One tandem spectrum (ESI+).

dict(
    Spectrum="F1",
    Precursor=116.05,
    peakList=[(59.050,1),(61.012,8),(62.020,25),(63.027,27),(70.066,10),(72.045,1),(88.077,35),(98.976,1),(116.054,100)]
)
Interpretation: Unknown. tR 16.7 min.

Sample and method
Source: Avena barbata
Instrument: Q Exactive
Preparation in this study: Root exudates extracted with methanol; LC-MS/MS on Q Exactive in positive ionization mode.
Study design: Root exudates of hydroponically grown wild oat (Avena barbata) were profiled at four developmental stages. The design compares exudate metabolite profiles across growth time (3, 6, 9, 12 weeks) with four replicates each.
Sample metadata: material: root exudate; method: positive mode, MS/MS, Q Exactive; time: 9 weeks; extract: methanol; setting: hydroponic culture
Project: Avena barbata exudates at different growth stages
Keywords: Plant exudates, LCMS, Avena
Repository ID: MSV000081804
